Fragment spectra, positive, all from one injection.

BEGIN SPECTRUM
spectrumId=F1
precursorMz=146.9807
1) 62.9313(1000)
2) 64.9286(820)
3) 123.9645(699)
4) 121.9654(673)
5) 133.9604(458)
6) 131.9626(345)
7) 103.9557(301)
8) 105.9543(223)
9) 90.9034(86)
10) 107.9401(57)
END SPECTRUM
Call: Likely inorganic or metal-containing ion. (p = 0.80). tR 302 s.

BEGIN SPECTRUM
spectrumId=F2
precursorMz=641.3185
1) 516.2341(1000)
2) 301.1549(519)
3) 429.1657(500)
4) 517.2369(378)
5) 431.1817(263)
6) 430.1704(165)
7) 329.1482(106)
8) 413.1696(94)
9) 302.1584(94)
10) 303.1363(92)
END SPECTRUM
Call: Ranked ion formulas (unconfirmed): C33H45N4O9+ (score 0.21, explains 97%). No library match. tR 298 s.

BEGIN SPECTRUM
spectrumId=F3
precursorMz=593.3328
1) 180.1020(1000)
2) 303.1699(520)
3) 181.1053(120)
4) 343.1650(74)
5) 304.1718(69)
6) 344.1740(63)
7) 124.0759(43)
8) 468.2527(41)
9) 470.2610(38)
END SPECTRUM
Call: [M+H]+ of C33H44N4O6; best candidate, uncertain: Urobilinogen, CCC1=C(C)C(Cc2[nH]c(Cc3[nH]c(CC4NC(=O)C(C)=C4CC)c(C)c3CCC(=O)O)c(CCC(=O)O)c2C)NC1=O. Likely class: Tetrapyrroles and derivatives. (p = 0.65). tR 322 s.
Possible structures for C33H44N4O6 [M+H]+ (probability): Urobilinogen, CCC1=C(C)C(Cc2[nH]c(Cc3[nH]c(CC4NC(=O)C(C)=C4CC)c(C)c3CCC(=O)O)c(CCC(=O)O)c2C)NC1=O (65%); CCC1=C(C)C(Cc2[nH]c(Cc3[nH]c(CC4NC(=O)C(CC)=C4C)c(C)c3CCC(=O)O)c(CCC(=O)O)c2C)NC1=O (6%); something else (29%)
Annotated peaks: 124.0759 C7H10NO+; 180.1020 C10H14NO2+; 303.1699 C17H23N2O3+; 343.1650 C19H23N2O4+

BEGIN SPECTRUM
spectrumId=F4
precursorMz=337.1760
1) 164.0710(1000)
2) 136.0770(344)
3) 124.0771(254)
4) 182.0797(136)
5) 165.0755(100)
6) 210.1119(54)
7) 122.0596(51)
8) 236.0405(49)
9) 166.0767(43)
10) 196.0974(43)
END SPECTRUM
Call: Ion formula probably C17H25N2O5+. This ion alone may not settle the call. (p = 0.74). tR 219 s.
Annotated peaks: 122.0596 C7H8NO+; 136.0770 C8H10NO+; 164.0710 C9H10NO2+; 196.0974 C10H14NO3+

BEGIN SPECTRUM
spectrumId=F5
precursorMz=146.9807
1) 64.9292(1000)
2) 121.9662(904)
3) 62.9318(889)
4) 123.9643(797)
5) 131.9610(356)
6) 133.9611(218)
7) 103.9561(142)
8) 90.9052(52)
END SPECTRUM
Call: Likely inorganic or metal-containing ion. (p = 0.80). tR 271 s.

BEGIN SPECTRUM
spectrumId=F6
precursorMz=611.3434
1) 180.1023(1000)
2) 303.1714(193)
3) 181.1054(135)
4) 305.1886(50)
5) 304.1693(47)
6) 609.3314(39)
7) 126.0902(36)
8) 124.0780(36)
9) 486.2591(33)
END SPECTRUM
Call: Likely formula C33H46N4O7 ([M+H]+, ion C33H47N4O7+). Likely class: Tetrapyrroles and derivatives. (p = 0.85). tR 275 s.
Annotated peaks: 180.1023 C10H14NO2+; 303.1714 C17H23N2O3+

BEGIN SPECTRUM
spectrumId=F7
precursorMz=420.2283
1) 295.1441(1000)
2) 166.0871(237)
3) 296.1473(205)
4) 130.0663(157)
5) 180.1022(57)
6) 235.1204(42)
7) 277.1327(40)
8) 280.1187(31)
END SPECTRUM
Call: Ion formula probably C25H30N3O3+. (p = 0.61). tR 303 s.
Annotated peaks: 130.0663 C9H8N+; 166.0871 C9H12NO2+; 180.1022 C10H14NO2+; 295.1441 C18H19N2O2+

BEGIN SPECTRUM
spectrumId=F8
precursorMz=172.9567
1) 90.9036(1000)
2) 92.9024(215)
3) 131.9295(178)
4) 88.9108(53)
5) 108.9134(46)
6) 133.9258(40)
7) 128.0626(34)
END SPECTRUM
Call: Likely inorganic or metal-containing ion. (p = 0.80). tR 373 s.

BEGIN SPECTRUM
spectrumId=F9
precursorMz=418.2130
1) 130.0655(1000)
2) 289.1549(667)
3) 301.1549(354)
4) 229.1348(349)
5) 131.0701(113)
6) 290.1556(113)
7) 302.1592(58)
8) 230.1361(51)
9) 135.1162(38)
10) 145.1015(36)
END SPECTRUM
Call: Likely formula C25H27N3O3 ([M+H]+, ion C25H28N3O3+). (p = 0.88). tR 325 s.
Annotated peaks: 130.0655 C9H8N+; 229.1348 C14H17N2O+; 289.1549 C16H21N2O3+; 301.1549 C17H21N2O3+

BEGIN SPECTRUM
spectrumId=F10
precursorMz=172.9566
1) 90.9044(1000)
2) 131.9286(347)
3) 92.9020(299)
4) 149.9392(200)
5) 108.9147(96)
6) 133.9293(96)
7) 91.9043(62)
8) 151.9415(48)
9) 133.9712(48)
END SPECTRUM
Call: Likely inorganic or metal-containing ion. (p = 0.80). tR 399 s.

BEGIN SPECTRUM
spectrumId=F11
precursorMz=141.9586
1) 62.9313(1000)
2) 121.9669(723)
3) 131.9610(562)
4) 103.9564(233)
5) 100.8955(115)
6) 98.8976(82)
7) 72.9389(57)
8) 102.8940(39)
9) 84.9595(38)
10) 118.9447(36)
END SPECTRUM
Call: Likely inorganic or metal-containing ion. (p = 0.80). tR 385 s.

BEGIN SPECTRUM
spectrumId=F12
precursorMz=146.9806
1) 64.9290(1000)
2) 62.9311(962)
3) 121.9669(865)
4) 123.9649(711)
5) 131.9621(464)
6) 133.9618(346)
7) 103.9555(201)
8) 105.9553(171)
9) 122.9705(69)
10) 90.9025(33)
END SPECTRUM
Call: Likely inorganic or metal-containing ion. (p = 0.80). tR 405 s.

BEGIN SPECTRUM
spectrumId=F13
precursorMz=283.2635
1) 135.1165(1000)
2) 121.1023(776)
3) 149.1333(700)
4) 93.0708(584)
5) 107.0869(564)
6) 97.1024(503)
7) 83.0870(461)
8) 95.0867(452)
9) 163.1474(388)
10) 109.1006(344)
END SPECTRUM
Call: Likely formula C18H34O2 ([M+H]+, ion C18H35O2+). Likely class: Fatty Acyls. (p = 0.86). tR 428 s.
Annotated peaks: 93.0708 C7H9+; 95.0867 C7H11+; 97.1024 C7H13+; 109.1006 C8H13+; 121.1023 C9H13+; 135.1165 C10H15+; 149.1333 C11H17+

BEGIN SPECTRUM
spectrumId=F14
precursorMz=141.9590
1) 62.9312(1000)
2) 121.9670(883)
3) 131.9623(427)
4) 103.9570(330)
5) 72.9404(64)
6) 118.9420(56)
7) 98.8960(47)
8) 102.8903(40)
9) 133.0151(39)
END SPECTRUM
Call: Likely inorganic or metal-containing ion. (p = 0.80). tR 313 s.

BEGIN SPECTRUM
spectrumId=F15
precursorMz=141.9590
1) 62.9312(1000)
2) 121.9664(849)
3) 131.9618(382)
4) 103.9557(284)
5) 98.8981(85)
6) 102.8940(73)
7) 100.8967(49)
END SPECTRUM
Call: Likely inorganic or metal-containing ion. (p = 0.80). tR 419 s.

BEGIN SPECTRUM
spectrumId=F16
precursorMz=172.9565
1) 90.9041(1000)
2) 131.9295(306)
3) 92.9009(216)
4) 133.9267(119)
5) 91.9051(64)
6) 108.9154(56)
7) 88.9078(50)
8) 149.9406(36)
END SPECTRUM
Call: Likely inorganic or metal-containing ion. (p = 0.80). tR 384 s.

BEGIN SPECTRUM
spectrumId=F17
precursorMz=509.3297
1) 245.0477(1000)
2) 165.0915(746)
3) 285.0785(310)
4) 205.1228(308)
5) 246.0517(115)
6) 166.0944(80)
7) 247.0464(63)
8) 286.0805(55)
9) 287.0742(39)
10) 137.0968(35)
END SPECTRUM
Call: Likely formula C29H48O5S ([M+H]+, ion C29H49O5S+). (p = 0.88). tR 390 s.
Possible structures for C29H48O5S [M+H]+ (probability): Cc1c(C)c2c(c(C)c1OS(=O)(=O)O)CCC(C)(C=CCC(C)CCCC(C)CCCC(C)C)O2 (in silico) (10%); something else (90%)
Annotated peaks: 165.0915 C10H13O2+; 205.1228 C13H17O2+; 245.0477 C10H13O5S+

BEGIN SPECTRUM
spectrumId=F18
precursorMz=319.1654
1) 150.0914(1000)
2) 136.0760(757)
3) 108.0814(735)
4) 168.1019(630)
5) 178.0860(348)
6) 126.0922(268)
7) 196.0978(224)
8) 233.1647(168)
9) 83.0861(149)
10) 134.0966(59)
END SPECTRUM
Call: Ion formula probably C17H23N2O4+. (p = 0.72). tR 236 s.
Annotated peaks: 83.0861 C6H11+; 108.0814 C7H10N+; 126.0922 C7H12NO+; 134.0966 C9H12N+; 136.0760 C8H10NO+; 150.0914 C9H12NO+; 168.1019 C9H14NO2+; 178.0860 C10H12NO2+; 196.0978 C10H14NO3+; 233.1647 C14H21N2O+ (C3H2O3 lost)

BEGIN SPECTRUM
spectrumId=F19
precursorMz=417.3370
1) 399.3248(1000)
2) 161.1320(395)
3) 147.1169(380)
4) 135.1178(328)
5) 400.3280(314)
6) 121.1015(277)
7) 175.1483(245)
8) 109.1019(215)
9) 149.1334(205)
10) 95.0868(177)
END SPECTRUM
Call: Ion formula C27H45O3+; adduct and structure open. Likely class: Steroids and steroid derivatives. (p = 1.00). tR 398 s.
Annotated peaks: 95.0868 C7H11+; 109.1019 C8H13+; 121.1015 C9H13+; 135.1178 C10H15+; 147.1169 C11H15+; 149.1334 C11H17+; 161.1320 C12H17+; 175.1483 C13H19+

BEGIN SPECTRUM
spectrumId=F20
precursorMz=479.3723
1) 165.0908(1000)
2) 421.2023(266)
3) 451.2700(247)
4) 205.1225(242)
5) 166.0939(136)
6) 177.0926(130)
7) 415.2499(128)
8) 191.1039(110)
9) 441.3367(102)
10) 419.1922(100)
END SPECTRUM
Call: Tentatively Cc1c(C)c2c(c(C)c1O)CCC(C)(CCCC(C)CCCC(C)(O)CCC(O)C(C)(C)O)O2 or a related isomer (C29H50O5, [M+H]+). Likely class: Prenol lipids. (p = 0.50). tR 415 s.
Possible structures for C29H50O5 [M+H]+ (probability): Cc1c(C)c2c(c(C)c1O)CCC(C)(CCCC(C)CCCC(C)(O)CCC(O)C(C)(C)O)O2 (11%); Cc1c(C)c2c(c(C)c1O)CCC(C)(CCCC(CO)CCCC(CO)CCCC(C)CO)O2 (8%); CCC(O)C(O)CCC(C)(O)CCCC(C)CCCC1(C)CCc2c(C)c(O)c(C)c(C)c2O1 (5%); something else (76%)
Annotated peaks: 165.0908 C10H13O2+; 205.1225 C13H17O2+

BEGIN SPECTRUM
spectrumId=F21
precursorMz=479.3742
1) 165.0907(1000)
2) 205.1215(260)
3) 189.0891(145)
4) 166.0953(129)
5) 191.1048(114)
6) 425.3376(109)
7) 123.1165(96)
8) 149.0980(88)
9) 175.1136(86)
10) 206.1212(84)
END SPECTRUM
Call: Tentatively Cc1c(C)c2c(c(C)c1O)CCC(C)(CCCC(C)CCCC(C)(O)CCC(O)C(C)(C)O)O2 or a related isomer (C29H50O5, [M+H]+). Likely class: Prenol lipids. A better scan would help confirm this. (p = 0.52). tR 402 s.
Possible structures for C29H50O5 [M+H]+ (probability): Cc1c(C)c2c(c(C)c1O)CCC(C)(CCCC(C)CCCC(C)(O)CCC(O)C(C)(C)O)O2 (37%); Cc1c(C)c2c(c(C)c1O)CCC(C)(CCCC(CO)CCCC(CO)CCCC(C)CO)O2 (7%); CCC(O)C(O)CCC(C)(O)CCCC(C)CCCC1(C)CCc2c(C)c(O)c(C)c(C)c2O1 (5%); something else (51%)
Annotated peaks: 123.1165 C9H15+; 165.0907 C10H13O2+

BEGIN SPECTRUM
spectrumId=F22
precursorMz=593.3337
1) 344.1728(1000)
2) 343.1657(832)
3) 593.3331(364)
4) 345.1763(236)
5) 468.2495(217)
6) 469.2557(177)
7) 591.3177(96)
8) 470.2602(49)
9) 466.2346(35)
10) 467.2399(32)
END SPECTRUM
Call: Likely formula C33H44N4O6 ([M+H]+, ion C33H45N4O6+). Likely class: Tetrapyrroles and derivatives. (p = 0.88). tR 244 s.
Possible structures for C33H44N4O6 [M+H]+ (probability): CCC1=C(C)C(=O)NC1CC1=NC(=Cc2[nH]c(CC3NC(=O)C(CC)C3C)c(C)c2CCC(=O)O)C(CCC(=O)O)=C1C (in silico) (12%); CCC=C(C)C(Cc1[nH]c(C=C2N=C(CC3NC(=O)C(C)=C3CC)C(C)=C2CCC(=O)O)c(CCC(=O)O)c1C)NC=O (4%); something else (84%)
Annotated peaks: 343.1657 C19H23N2O4+; 344.1728 C19H24N2O4+•; 468.2495 C26H34N3O5+; 593.3331 C33H45N4O6+ precursor

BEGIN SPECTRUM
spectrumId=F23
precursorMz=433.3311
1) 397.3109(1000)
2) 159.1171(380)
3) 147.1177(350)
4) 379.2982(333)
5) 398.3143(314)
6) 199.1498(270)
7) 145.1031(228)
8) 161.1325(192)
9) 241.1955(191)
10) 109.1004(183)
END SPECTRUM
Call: Likely trihydroxycholestanoic acid, CC(CCCC(C)C1CCC2C3C(O)CC4CC(O)CCC4(C)C3CC(O)C12C)C(=O)O or a close isomer (C27H46O5, [M+H-H2O]+). Likely class: Steroids and steroid derivatives. A better scan would help confirm this. (p = 0.78). tR 390 s.
Possible structures (probability): trihydroxycholestanoic acid, CC(CCCC(C)C1CCC2C3C(O)CC4CC(O)CCC4(C)C3CC(O)C12C)C(=O)O as [M+H-H2O]+ (12%); 3beta,7alpha-Dihydroxy-5-cholestenoate, CC(CCCC(C)C1CCC2C3C(O)C=C4CC(O)CCC4(C)C3CCC12C)C(=O)O as [M+H]+ (4%); 3beta,4beta-dihydroxycholest-5-en-26-oate, CC(CCCC(C)C1CCC2C3CC=C4C(O)C(O)CCC4(C)C3CCC12C)C(=O)O as [M+H]+ (3%); something else (81%)
Annotated peaks: 147.1177 C11H15+; 159.1171 C12H15+; 161.1325 C12H17+; 241.1955 C18H25+; 397.3109 C27H41O2+ (2 H2O lost)

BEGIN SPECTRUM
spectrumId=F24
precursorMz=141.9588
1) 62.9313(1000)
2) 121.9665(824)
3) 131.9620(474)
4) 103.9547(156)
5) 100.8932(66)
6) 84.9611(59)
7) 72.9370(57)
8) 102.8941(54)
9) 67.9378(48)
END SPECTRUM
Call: Likely inorganic or metal-containing ion. (p = 0.80). tR 352 s.

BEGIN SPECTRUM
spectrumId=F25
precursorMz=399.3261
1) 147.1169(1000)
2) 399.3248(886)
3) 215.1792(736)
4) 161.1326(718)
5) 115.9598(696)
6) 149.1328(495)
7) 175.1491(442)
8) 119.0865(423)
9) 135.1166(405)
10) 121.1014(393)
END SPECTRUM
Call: Likely formula C27H46O4 ([M+H-2H2O]+, ion C27H43O2+). Likely class: Steroids and steroid derivatives. (p = 0.73). tR 413 s.
Possible structures (probability): 3beta,7beta-Dihydroxy-5beta-cholestan-26-oic acid, CC(CCCC(C)C1CCC2C3C(O)CC4CC(O)CCC4(C)C3CCC12C)C(=O)O as [M+H-2H2O]+ (21%); 3-hydroxy-5-cholestenoic acid, CC(CCCC(C)C1CCC2C3CC=C4CC(O)CCC4(C)C3CCC12C)C(=O)O as [M+H-H2O]+ (20%); something else (59%)
Annotated peaks: 119.0865 C9H11+; 121.1014 C9H13+; 135.1166 C10H15+; 147.1169 C11H15+; 149.1328 C11H17+; 161.1326 C12H17+; 175.1491 C13H19+; 215.1792 C16H23+; 399.3248 C27H43O2+ precursor

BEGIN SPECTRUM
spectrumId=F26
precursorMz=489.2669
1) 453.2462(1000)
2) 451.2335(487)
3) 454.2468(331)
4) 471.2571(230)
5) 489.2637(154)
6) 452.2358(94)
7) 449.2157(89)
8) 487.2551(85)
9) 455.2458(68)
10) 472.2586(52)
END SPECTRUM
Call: Losses from the precursor: H2O to 471.2571, 2 H2O to 453.2462. No formula scored well. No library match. tR 413 s.

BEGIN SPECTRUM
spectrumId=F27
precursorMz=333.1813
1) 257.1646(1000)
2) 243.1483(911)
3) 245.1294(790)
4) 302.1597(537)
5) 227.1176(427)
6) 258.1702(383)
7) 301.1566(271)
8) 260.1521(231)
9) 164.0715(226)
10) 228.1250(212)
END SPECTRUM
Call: Likely formula C18H24N2O4 ([M+H]+, ion C18H25N2O4+). (p = 0.88). tR 253 s.
Annotated peaks: 164.0715 C9H10NO2+; 227.1176 C14H15N2O+; 245.1294 C14H17N2O2+ (C4H8O2 lost); 257.1646 C16H21N2O+ (C2H4O3 lost); 260.1521 C15H20N2O2+•; 301.1566 C17H21N2O3+ (CH4O lost)

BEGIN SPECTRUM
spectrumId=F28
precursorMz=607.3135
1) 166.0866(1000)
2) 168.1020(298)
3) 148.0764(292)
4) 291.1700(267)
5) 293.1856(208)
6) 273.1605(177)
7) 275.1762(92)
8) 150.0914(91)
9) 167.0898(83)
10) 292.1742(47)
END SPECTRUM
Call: Ion formula probably C33H43N4O7+. Likely class: Tetrapyrroles and derivatives. (p = 0.88). tR 285 s.
Annotated peaks: 148.0764 C9H10NO+; 150.0914 C9H12NO+; 166.0866 C9H12NO2+; 168.1020 C9H14NO2+; 273.1605 C16H21N2O2+; 275.1762 C16H23N2O2+; 291.1700 C16H23N2O3+; 293.1856 C16H25N2O3+

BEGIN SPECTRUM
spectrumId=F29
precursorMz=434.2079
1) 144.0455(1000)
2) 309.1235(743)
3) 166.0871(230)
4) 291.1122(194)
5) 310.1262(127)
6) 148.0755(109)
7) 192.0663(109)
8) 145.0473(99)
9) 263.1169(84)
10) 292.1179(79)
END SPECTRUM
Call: Likely formula C25H27N3O4 ([M+H]+, ion C25H28N3O4+). (p = 0.79). tR 270 s.
Annotated peaks: 144.0455 C9H6NO+; 148.0755 C9H10NO+; 166.0871 C9H12NO2+; 192.0663 C10H10NO3+; 309.1235 C18H17N2O3+

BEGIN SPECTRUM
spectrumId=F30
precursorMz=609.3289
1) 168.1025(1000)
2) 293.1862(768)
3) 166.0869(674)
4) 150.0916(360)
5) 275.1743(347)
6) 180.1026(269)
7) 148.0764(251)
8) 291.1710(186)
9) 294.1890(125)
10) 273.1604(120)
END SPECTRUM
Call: Likely formula C33H44N4O7 ([M+H]+, ion C33H45N4O7+). Likely class: Tetrapyrroles and derivatives. (p = 0.86). tR 287 s.
Possible structures for C33H44N4O7 [M+H]+ (probability): CCC1=C(C)C(Cc2[nH]c(Cc3[nH]c(CC4NC(=O)C(C)=C4CCO)c(C)c3CCC(=O)O)c(CCC(=O)O)c2C)NC1=O (10%); something else (90%)
Annotated peaks: 148.0764 C9H10NO+; 150.0916 C9H12NO+; 166.0869 C9H12NO2+; 168.1025 C9H14NO2+; 180.1026 C10H14NO2+; 273.1604 C16H21N2O2+; 291.1710 C16H23N2O3+; 293.1862 C16H25N2O3+

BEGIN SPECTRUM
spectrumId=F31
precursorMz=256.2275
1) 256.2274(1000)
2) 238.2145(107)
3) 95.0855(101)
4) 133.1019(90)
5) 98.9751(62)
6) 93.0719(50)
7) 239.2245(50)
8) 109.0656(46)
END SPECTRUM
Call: Ion formula probably C15H30NO2+. (p = 0.83). tR 224 s.
Annotated peaks: 95.0855 C7H11+; 109.0656 C7H9O+; 133.1019 C10H13+; 256.2274 C15H30NO2+ precursor

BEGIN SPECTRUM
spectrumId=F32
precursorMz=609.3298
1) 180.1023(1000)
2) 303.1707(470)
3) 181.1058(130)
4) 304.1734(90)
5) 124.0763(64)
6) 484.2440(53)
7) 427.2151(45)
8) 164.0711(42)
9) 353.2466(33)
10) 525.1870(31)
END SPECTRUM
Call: Likely formula C33H44N4O7 ([M+H]+, ion C33H45N4O7+). Likely class: Tetrapyrroles and derivatives. (p = 0.86). tR 266 s.
Possible structures for C33H44N4O7 [M+H]+ (probability): CCC1=C(C)C(Cc2[nH]c(Cc3[nH]c(CC4NC(=O)C(C)=C4CCO)c(C)c3CCC(=O)O)c(CCC(=O)O)c2C)NC1=O (30%); CC=C1C(=O)NC(Cc2[nH]c(Cc3[nH]c(=CC4NC(=O)C(C)C4CC)c(=CO)c3CCC(=O)O)c(CCC(=O)O)c2C)C1C (4%); CCC1C(=O)NC(Cc2[nH]c(Cc3[nH]c(C=C4NC(=O)C(C)C4CC)c(C)c3CCC(=O)O)c(CCC(=O)O)c2C)C1=CO (4%); something else (62%)
Annotated peaks: 124.0763 C7H10NO+; 164.0711 C9H10NO2+; 180.1023 C10H14NO2+; 303.1707 C17H23N2O3+; 484.2440 C26H34N3O6+

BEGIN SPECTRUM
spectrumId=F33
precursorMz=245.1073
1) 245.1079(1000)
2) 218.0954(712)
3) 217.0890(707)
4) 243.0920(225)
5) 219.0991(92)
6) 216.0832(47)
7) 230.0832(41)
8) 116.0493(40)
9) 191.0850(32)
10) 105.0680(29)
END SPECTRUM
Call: Ion formula probably C17H13N2+. This spectrum alone may not be enough to confirm it. tR 242 s.

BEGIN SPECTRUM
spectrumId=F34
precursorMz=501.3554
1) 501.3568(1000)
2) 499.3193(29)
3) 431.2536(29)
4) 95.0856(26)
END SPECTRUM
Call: Ion formula C29H50NaO5+; adduct and structure open. This ion alone may not settle the call. tR 400 s.

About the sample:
Organism or sample type: Acinonyx jubatus
MS platform: maXis
Run details: material: feces; health: healthy; time: day 7 of diet change
Project: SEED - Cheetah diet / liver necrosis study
